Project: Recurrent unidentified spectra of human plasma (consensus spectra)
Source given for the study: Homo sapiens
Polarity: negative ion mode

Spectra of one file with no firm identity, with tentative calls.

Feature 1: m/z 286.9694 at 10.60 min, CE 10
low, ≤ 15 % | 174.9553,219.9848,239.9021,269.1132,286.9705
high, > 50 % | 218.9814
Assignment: Likely inorganic or metal-containing ion.

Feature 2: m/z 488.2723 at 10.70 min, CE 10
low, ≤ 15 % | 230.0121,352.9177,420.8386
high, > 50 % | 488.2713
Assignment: The ion is C21H38N5O8-. This scan alone may not settle the call.

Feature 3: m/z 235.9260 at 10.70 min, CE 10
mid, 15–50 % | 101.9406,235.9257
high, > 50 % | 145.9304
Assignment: Likely inorganic or metal-containing ion. This scan alone may not settle the call.

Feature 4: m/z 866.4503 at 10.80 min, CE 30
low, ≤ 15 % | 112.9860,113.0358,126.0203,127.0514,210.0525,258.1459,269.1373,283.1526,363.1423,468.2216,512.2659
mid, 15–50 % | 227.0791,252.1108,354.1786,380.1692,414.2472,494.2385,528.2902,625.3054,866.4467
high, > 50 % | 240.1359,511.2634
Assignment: By mass alone: 127.0514 C5H7N2O2-, 113.0358 C4H5N2O2-.

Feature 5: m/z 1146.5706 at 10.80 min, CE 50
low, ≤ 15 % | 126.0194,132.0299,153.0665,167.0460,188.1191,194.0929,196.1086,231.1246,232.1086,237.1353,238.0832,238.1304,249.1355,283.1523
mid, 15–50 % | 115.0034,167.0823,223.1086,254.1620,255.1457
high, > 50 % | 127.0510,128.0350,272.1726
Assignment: By mass alone: 167.0823 C8H11N2O2-, 153.0665 C7H9N2O2-, 128.0350 C5H6NO3-, 127.0510 C5H7N2O2-, 126.0194 C5H4NO3-, 115.0034 C4H3O4-.

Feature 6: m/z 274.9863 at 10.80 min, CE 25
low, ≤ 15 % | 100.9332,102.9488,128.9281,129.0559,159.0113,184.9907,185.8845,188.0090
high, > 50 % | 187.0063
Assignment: Formula candidates: C9H7O8S- 0.25.

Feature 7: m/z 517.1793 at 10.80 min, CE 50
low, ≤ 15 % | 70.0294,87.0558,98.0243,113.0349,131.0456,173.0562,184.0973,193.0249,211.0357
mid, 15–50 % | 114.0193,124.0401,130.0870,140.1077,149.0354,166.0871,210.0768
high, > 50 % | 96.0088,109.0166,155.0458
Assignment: Likely formula C20H30N4O12 ([M-H]-, ion C20H29N4O12-). This scan alone may not settle the call.
Peaks: 211.0357 = C8H7N2O5-; 210.0768 = C10H12NO4-; 193.0249 = C8H5N2O4-; 184.0973 = C9H14NO3-; 173.0562 = C6H9N2O4-; 166.0871 = C9H12NO2-; 155.0458 = C6H7N2O3-; 149.0354 = C7H5N2O2-; 140.1077 = C8H14NO-; 131.0456 = C4H7N2O3-; 130.0870 = C6H12NO2-; 124.0401 = C6H6NO2-; 114.0193 = C4H4NO3-; 113.0349 = C4H5N2O2-; 109.0166 = C5H3NO2-•; 98.0243 = C4H4NO2-; 96.0088 = C4H2NO2-; 70.0294 = C3H4NO-

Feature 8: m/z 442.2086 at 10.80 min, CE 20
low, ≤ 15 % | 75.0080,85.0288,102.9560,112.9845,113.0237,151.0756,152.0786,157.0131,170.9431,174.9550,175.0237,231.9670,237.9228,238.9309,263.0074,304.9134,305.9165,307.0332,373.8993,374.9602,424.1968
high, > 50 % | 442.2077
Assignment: Tentative composition C21H32NO9-.
Peaks: 442.2077 = C21H32NO9- precursor; 424.1968 = C21H30NO8-; 175.0237 = C6H7O6-; 157.0131 = C6H5O5-; 151.0756 = C9H11O2-; 113.0237 = C5H5O3-; 85.0288 = C4H5O2-; 75.0080 = C2H3O3-
Candidates, with the chance of each: Tapentadol-beta-d-glucuronide, CCC(c1cccc(OC2OC(C(=O)O)C(O)C(O)C2O)c1)C(C)CN(C)C as [M+HCOO]-: 0.07; COCCc1ccccc1OCC(CNC(C)C)OC1OC(C(=O)O)C(O)C(O)C1O as [M-H]- (in silico): 0.04; not listed: 0.89

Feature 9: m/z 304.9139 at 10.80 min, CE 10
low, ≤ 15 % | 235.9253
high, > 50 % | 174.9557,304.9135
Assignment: Likely inorganic or metal-containing ion.

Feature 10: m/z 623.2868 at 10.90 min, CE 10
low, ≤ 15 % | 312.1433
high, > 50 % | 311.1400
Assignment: Tentative composition C36H39N4O6-.
Peaks: 311.1400 = C18H19N2O3-

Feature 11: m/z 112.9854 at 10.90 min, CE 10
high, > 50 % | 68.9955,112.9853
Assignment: [M-H]- of C2HF3O2, probably Trifluoroacetic acid, O=C(O)C(F)(F)F.
Peaks: 112.9853 = C2F3O2- precursor; 68.9955 = CF3-
Candidates for C2HF3O2 [M-H]-, with the chance of each: Trifluoroacetic acid, O=C(O)C(F)(F)F: 0.82; not listed: 0.18

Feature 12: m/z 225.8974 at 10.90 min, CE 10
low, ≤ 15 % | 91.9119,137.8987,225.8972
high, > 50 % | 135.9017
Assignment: Likely inorganic or metal-containing ion.

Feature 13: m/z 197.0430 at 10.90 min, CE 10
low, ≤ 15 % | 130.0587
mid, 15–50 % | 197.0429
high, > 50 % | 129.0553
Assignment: Likely inorganic or metal-containing ion. This scan alone may not settle the call.

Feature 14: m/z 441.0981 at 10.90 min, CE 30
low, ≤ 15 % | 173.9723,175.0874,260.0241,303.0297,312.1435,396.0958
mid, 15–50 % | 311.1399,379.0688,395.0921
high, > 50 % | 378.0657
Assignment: Losses from the precursor: CH2O2 to 395.0921. Formula candidates: C19H23ClN2O6P- 0.08.

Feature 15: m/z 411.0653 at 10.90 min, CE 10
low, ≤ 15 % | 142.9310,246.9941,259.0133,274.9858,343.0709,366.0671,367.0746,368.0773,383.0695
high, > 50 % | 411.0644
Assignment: Losses from the precursor: CO to 383.0695, CO2 to 367.0746. Formula candidates: C12H19N4O8S2- 0.21.
